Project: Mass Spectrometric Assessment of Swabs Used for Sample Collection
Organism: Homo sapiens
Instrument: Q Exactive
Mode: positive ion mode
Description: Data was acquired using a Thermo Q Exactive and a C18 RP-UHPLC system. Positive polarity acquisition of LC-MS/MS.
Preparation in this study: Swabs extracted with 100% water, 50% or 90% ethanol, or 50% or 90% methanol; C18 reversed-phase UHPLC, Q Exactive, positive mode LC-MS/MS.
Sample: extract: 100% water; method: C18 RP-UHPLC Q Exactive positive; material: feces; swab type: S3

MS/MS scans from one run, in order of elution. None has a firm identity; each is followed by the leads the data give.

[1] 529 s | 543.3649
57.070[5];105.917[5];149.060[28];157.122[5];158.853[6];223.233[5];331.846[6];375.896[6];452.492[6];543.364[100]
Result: Best ion formula, uncertain: C31H52NaO6+. This ion alone may not settle the call. Estimated probability 0.79.
Peak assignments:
57.070 = C4H9+
149.060 = C9H9O2+
157.122 = C9H17O2+
543.364 = precursor

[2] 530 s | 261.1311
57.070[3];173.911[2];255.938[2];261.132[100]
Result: Best ion formula, uncertain: C10H22NaO6+. This ion alone may not settle the call.

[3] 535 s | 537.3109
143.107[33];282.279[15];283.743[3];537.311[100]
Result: Best ion formula, uncertain: C31H47NaO4P+. This ion alone may not settle the call.

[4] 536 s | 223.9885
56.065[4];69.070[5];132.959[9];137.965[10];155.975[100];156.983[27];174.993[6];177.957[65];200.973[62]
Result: Reads as inorganic or metal-containing ion. Estimated probability 0.80.

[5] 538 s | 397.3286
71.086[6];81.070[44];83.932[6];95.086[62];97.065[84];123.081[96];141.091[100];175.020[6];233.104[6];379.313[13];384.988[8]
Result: Fragments with one fitting formula: 141.091 C8H13O2+, 123.081 C8H11O+, 97.065 C6H9O+, 95.086 C7H11+, 81.070 C6H9+, 71.086 C5H11+. Tentative formulas, best first: C22H46NaO4+, score 0.20.

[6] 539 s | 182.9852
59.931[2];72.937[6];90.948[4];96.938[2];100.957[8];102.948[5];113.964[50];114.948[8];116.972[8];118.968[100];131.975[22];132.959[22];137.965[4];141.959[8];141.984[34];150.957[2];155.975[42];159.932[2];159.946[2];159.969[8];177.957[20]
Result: Reads as inorganic or metal-containing ion. Estimated probability 0.80.

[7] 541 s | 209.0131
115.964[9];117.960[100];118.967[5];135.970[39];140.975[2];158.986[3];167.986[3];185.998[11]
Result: Reads as inorganic or metal-containing ion. Estimated probability 0.80.

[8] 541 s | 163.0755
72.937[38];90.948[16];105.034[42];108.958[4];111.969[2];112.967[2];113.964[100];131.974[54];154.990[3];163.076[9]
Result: Ion formula C10H11O2+; adduct and structure open. Some main peaks are unassigned, so the spectrum may be mixed.

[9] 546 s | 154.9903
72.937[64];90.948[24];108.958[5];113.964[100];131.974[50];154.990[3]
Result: Reads as inorganic or metal-containing ion. Estimated probability 0.80.

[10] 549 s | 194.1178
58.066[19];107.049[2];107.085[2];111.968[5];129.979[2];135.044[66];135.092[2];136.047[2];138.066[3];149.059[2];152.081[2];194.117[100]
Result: [M]+ of C11H16NO2; a weak lead is (4-carboxyphenyl)methyl-trimethylazanium, C[N+](C)(C)Cc1ccc(C(=O)O)cc1 or something close to it. Estimated probability 0.52.
Candidates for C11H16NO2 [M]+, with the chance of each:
(4-carboxyphenyl)methyl-trimethylazanium, C[N+](C)(C)Cc1ccc(C(=O)O)cc1 0.48
(3-carboxyphenyl)methyl-trimethylazanium, C[N+](C)(C)Cc1cccc(C(=O)O)c1 0.06
something else 0.46
Peak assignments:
58.066 = C3H8N+
135.044 = C8H7O2+ loss of C3H9N
194.117 = precursor

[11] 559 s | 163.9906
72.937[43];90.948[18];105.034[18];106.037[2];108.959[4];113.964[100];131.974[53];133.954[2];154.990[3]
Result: Reads as inorganic or metal-containing ion. Estimated probability 0.80.

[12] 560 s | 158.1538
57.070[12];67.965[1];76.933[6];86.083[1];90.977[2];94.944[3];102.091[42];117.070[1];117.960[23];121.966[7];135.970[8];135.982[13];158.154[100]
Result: Ion C9H20NO+, likely [M+H]+ of C9H19NO; structure open.

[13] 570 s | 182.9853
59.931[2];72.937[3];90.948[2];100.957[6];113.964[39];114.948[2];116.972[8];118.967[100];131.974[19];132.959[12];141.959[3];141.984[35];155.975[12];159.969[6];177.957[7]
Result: Reads as inorganic or metal-containing ion. Estimated probability 0.80.
